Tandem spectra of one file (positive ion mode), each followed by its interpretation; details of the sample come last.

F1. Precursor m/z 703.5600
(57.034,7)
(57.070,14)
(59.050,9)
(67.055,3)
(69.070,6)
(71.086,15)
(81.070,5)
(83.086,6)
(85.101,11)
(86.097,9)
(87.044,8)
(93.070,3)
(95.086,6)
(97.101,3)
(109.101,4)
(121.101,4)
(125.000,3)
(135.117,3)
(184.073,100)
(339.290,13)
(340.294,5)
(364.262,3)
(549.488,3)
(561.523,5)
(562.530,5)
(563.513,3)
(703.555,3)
Fragments with one fitting formula: 95.086 C7H11+, 87.044 C4H7O2+, 86.097 C5H12N+, 85.101 C6H13+, 83.086 C6H11+, 81.070 C6H9+, 71.086 C5H11+, 69.070 C5H9+, 59.050 C3H7O+, 57.070 C4H9+, 57.034 C3H5O+. Formula: undetermined. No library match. Eluted at 450 s.

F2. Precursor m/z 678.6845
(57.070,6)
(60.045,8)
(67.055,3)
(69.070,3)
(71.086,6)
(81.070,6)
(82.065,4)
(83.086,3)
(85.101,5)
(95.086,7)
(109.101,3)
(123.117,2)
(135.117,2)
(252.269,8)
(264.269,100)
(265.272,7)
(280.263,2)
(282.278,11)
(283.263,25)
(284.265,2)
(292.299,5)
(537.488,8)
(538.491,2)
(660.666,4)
Fragments with one fitting formula: 95.086 C7H11+, 81.070 C6H9+, 71.086 C5H11+, 60.045 C2H6NO+, 57.070 C4H9+. Ranked ion formulas (unconfirmed): C43H88N3O2+, score 0.09. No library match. Eluted at 456 s.

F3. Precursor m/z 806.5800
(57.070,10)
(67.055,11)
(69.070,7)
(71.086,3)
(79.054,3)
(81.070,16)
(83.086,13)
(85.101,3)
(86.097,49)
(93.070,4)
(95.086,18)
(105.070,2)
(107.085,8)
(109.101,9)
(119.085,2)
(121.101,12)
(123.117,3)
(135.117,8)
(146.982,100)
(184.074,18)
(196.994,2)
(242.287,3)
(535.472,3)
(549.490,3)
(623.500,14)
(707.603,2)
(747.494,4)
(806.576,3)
Fragments with one fitting formula: 135.117 C10H15+, 109.101 C8H13+, 107.085 C8H11+, 95.086 C7H11+, 86.097 C5H12N+, 83.086 C6H11+, 81.070 C6H9+, 69.070 C5H9+, 67.055 C5H7+, 57.070 C4H9+. Formula: undetermined. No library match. Eluted at 434 s.

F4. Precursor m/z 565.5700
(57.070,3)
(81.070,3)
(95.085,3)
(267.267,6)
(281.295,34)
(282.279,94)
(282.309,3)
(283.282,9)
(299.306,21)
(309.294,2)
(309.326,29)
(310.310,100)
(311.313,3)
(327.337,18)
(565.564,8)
Likely N-[2-(hexadecanoylamino)ethyl]octadecanamide, CCCCCCCCCCCCCCCCCC(=O)NCCNC(=O)CCCCCCCCCCCCCCC or a close isomer (C36H72N2O2, [M+H]+). Likely class: Fatty Acyls. Eluted at 452 s.
Ranked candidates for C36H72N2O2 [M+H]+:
  0.73 N-[2-(hexadecanoylamino)ethyl]octadecanamide, CCCCCCCCCCCCCCCCCC(=O)NCCNC(=O)CCCCCCCCCCCCCCC
  0.27 not listed
Assigned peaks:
  267.267 C18H35O+
  281.295 C18H37N2+
  282.279 C18H36NO+
  299.306 C18H39N2O+
  309.326 C20H41N2+
  310.310 C20H40NO+
  327.337 C20H43N2O+
  565.564 C36H73N2O2+ (precursor)

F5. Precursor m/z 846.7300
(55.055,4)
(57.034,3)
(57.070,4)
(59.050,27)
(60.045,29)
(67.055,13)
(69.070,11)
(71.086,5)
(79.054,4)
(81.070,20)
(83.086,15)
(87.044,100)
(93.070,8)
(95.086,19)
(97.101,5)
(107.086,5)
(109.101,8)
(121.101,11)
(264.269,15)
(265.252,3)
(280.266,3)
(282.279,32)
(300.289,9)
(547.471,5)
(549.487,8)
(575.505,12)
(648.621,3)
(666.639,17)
Fragments with one fitting formula: 109.101 C8H13+, 95.086 C7H11+, 93.070 C7H9+, 87.044 C4H7O2+, 83.086 C6H11+, 81.070 C6H9+, 71.086 C5H11+, 69.070 C5H9+, 67.055 C5H7+, 60.045 C2H6NO+, 59.050 C3H7O+. Formula: undetermined. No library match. Eluted at 428 s.

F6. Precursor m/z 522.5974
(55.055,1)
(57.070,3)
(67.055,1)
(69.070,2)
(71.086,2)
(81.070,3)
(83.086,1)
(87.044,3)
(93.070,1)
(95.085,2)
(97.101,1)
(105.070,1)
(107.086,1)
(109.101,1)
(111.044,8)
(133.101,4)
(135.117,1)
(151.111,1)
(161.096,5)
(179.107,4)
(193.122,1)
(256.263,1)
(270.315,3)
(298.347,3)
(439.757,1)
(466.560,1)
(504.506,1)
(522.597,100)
Tentative composition C36H76N+. This scan alone may not settle the call. Eluted at 421 s.

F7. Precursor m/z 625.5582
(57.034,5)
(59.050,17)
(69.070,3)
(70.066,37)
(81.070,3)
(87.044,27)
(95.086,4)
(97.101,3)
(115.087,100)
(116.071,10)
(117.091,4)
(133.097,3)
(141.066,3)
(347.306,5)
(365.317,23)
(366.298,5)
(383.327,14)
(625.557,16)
Fragments with one fitting formula: 116.071 C5H10NO2+, 115.087 C5H11N2O+, 87.044 C4H7O2+, 70.066 C4H8N+, 59.050 C3H7O+. Formula: undetermined. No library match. Eluted at 455 s.

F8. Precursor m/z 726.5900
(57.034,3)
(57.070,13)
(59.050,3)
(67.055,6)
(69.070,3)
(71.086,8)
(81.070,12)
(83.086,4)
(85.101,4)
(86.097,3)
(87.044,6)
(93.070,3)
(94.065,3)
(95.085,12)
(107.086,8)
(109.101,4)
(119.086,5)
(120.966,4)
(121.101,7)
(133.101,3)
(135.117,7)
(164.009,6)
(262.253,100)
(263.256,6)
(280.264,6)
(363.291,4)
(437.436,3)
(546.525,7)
Probably HexCer 36:2;O2, C42H79NO8, as [M+H]+. Eluted at 416 s.
Assigned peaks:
  57.070 C4H9+
  67.055 C5H7+
  71.086 C5H11+
  81.070 C6H9+
  87.044 C4H7O2+
  95.085 C7H11+
  107.086 C8H11+
  119.086 C9H11+
  135.117 C10H15+
  262.253 C18H32N+
  280.264 C18H34NO+
  546.525 C36H68NO2+

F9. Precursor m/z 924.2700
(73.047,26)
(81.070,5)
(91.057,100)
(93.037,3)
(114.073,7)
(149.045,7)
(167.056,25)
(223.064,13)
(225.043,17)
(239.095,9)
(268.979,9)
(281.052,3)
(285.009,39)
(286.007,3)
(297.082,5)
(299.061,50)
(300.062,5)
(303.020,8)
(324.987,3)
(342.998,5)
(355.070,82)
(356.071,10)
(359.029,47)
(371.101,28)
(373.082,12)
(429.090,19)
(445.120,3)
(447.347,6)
Reads as siloxane background ion. Eluted at 442 s.

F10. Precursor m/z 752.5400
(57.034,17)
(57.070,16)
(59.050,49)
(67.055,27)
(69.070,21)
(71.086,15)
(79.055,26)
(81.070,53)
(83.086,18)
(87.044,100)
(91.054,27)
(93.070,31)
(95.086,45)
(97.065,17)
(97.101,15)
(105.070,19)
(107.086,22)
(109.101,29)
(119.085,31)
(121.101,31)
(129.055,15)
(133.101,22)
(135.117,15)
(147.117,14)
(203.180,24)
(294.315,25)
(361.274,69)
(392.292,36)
Fragments with one fitting formula: 147.117 C11H15+, 135.117 C10H15+, 119.085 C9H11+, 109.101 C8H13+, 107.086 C8H11+, 105.070 C8H9+, 97.101 C7H13+, 95.086 C7H11+, 93.070 C7H9+, 91.054 C7H7+, 87.044 C4H7O2+, 83.086 C6H11+, 81.070 C6H9+, 79.055 C6H7+, 71.086 C5H11+, 69.070 C5H9+, 67.055 C5H7+, 59.050 C3H7O+, 57.070 C4H9+, 57.034 C3H5O+. Ranked ion formulas (unconfirmed): C39H79NO10P+, score 0.21. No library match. Eluted at 454 s.

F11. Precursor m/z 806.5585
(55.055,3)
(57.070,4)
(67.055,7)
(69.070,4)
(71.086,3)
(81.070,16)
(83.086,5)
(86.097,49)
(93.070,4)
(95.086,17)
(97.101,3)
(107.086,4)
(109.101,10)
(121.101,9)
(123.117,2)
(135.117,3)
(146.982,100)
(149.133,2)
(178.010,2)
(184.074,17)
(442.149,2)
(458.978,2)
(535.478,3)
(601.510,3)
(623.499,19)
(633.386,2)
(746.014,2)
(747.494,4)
Fragments with one fitting formula: 109.101 C8H13+, 95.086 C7H11+, 86.097 C5H12N+, 81.070 C6H9+, 67.055 C5H7+. Formula: undetermined. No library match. Eluted at 442 s.

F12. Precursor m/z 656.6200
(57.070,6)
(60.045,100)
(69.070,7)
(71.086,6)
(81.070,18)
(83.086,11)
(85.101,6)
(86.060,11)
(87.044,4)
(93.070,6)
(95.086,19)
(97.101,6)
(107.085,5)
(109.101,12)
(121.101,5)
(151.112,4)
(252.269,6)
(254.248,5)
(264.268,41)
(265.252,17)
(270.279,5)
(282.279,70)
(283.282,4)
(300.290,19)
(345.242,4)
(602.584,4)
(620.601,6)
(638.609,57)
A weak lead: Cer 40:0;O4, C40H81NO5, [M+H]+. Eluted at 416 s.
Assigned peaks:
  57.070 C4H9+
  60.045 C2H6NO+
  69.070 C5H9+
  71.086 C5H11+
  81.070 C6H9+
  83.086 C6H11+
  85.101 C6H13+
  86.060 C4H8NO+
  93.070 C7H9+
  95.086 C7H11+
  97.101 C7H13+
  107.085 C8H11+
  109.101 C8H13+
  252.269 C17H34N+
  254.248 C16H32NO+
  264.268 C18H34N+
  265.252 C18H33O+
  270.279 C17H36NO+
  282.279 C18H36NO+
  300.290 C18H38NO2+
  620.601 C40H78NO3+ loss of 2 H2O
  638.609 C40H80NO4+ loss of H2O

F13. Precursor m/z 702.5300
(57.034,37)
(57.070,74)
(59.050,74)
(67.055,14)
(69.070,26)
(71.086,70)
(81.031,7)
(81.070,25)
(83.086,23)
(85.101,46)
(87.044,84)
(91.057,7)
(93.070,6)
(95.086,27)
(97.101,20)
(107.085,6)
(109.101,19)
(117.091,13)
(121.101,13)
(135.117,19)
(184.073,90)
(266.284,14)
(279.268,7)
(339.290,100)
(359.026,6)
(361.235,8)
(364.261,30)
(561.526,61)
Fragments with one fitting formula: 135.117 C10H15+, 109.101 C8H13+, 107.085 C8H11+, 97.101 C7H13+, 95.086 C7H11+, 93.070 C7H9+, 87.044 C4H7O2+, 85.101 C6H13+, 83.086 C6H11+, 81.070 C6H9+, 71.086 C5H11+, 69.070 C5H9+, 67.055 C5H7+, 59.050 C3H7O+, 57.070 C4H9+, 57.034 C3H5O+. Formula: undetermined. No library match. Eluted at 449 s.

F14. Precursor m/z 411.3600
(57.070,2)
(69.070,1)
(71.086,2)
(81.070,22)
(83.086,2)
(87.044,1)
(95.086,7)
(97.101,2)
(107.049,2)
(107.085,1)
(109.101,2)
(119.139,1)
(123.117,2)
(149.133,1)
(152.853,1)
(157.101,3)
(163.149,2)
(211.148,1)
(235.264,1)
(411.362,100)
C29H47O+; most likely C29H46O as [M+H]+. No structure assigned. Likely class: Steroids and steroid derivatives. Eluted at 433 s.
Ranked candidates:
  0.32 Stigmasta-3,5-dien-7-one, CCC(CCC(C)C1CCC2C3C(=O)C=C4C=CCCC4(C)C3CCC12C)C(C)C as [M+H]+
  0.06 CCC(CCC(C)C1CCC2C3C(=O)C=C4CC(O)CCC4(C)C3CCC12C)C(C)C as [M+H-H2O]+
  0.04 Stigmasta-4,6-dien-3-one, CCC(CCC(C)C1CCC2C3C=CC4=CC(=O)CCC4(C)C3CCC12C)C(C)C as [M+H]+
  0.58 not listed
Assigned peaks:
  57.070 C4H9+
  69.070 C5H9+
  71.086 C5H11+
  81.070 C6H9+
  83.086 C6H11+
  95.086 C7H11+
  97.101 C7H13+
  107.049 C7H7O+
  107.085 C8H11+
  109.101 C8H13+
  123.117 C9H15+
  149.133 C11H17+
  157.101 C12H13+
  163.149 C12H19+
  211.148 C16H19+
  411.362 C29H47O+ (precursor)

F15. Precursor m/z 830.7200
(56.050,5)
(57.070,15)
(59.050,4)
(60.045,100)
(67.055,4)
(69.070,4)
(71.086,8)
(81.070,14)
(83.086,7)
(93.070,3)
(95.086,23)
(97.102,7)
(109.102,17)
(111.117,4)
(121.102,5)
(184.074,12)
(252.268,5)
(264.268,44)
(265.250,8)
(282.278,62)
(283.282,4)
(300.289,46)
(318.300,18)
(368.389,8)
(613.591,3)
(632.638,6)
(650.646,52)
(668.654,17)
Tentative composition C52H96NO6+. This spectrum alone may not be enough to confirm it. Eluted at 429 s.
Assigned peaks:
  57.070 C4H9+
  59.050 C3H7O+
  67.055 C5H7+
  71.086 C5H11+
  81.070 C6H9+
  83.086 C6H11+
  95.086 C7H11+
  97.102 C7H13+
  109.102 C8H13+
  111.117 C8H15+
  252.268 C17H34N+
  264.268 C18H34N+
  282.278 C18H36NO+
  300.289 C18H38NO2+
  318.300 C18H40NO3+
  368.389 C24H50NO+
  632.638 C42H82NO2+
  650.646 C42H84NO3+
  668.654 C42H86NO4+

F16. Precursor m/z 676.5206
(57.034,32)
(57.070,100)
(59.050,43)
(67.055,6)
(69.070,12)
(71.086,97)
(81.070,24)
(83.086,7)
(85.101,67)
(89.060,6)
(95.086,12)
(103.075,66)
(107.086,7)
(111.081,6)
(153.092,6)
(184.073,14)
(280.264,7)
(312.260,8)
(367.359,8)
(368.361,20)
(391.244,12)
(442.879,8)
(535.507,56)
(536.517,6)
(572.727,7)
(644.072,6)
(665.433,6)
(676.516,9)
Fragments with one fitting formula: 153.092 C9H13O2+, 111.081 C7H11O+, 107.086 C8H11+, 95.086 C7H11+, 89.060 C4H9O2+, 85.101 C6H13+, 83.086 C6H11+, 81.070 C6H9+, 71.086 C5H11+, 69.070 C5H9+, 67.055 C5H7+, 59.050 C3H7O+, 57.070 C4H9+, 57.034 C3H5O+. Formula: undetermined. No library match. Eluted at 427 s.

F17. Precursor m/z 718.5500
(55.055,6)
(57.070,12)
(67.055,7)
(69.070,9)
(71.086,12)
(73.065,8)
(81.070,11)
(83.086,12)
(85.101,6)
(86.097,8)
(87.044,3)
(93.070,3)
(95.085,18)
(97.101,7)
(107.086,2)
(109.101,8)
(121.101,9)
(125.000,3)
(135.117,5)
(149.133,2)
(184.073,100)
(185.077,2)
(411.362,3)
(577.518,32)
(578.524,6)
Fragments with one fitting formula: 135.117 C10H15+, 109.101 C8H13+, 97.101 C7H13+, 95.085 C7H11+, 86.097 C5H12N+, 85.101 C6H13+, 83.086 C6H11+, 81.070 C6H9+, 73.065 C4H9O+, 71.086 C5H11+, 69.070 C5H9+, 67.055 C5H7+, 57.070 C4H9+, 55.055 C4H7+. Formula: undetermined. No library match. Eluted at 450 s.

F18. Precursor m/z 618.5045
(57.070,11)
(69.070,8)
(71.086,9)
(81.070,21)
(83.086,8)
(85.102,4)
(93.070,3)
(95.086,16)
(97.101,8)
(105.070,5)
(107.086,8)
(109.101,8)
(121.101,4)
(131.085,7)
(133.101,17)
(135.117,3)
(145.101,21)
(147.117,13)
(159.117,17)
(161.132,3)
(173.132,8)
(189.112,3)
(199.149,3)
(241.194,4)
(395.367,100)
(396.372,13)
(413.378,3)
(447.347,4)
C38H68NO5+; most likely C38H64O5 as [M+NH4]+. No structure assigned. Eluted at 414 s.
Assigned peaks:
  57.070 C4H9+
  69.070 C5H9+
  71.086 C5H11+
  81.070 C6H9+
  83.086 C6H11+
  95.086 C7H11+
  97.101 C7H13+
  105.070 C8H9+
  107.086 C8H11+
  109.101 C8H13+
  131.085 C10H11+
  145.101 C11H13+
  147.117 C11H15+
  159.117 C12H15+
  173.132 C13H17+
  241.194 C18H25+
  395.367 C29H47+
  447.347 C28H47O4+

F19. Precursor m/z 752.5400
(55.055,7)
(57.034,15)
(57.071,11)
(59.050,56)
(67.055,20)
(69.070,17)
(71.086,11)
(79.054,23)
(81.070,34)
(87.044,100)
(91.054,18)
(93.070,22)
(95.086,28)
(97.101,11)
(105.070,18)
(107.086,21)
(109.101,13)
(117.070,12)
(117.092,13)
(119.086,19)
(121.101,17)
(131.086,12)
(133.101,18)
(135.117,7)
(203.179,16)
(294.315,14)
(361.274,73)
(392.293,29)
Fragments with one fitting formula: 135.117 C10H15+, 131.086 C10H11+, 119.086 C9H11+, 117.092 C6H13O2+, 117.070 C9H9+, 109.101 C8H13+, 107.086 C8H11+, 105.070 C8H9+, 97.101 C7H13+, 95.086 C7H11+, 93.070 C7H9+, 91.054 C7H7+, 87.044 C4H7O2+, 81.070 C6H9+, 79.054 C6H7+, 71.086 C5H11+, 69.070 C5H9+, 67.055 C5H7+, 59.050 C3H7O+, 57.071 C4H9+, 57.034 C3H5O+, 55.055 C4H7+. Ranked ion formulas (unconfirmed): C39H79NO10P+, score 0.20. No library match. Eluted at 432 s.

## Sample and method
Organism: Homo sapiens
Instrument: Q Exactive
Method: C18 positive ESI, Q Exactive
Clinical group: healthy
Material: nasal cavity
Extract: ethanol-water (9:1)
Dataset: Amerindians UrbanizationGradient
MassIVE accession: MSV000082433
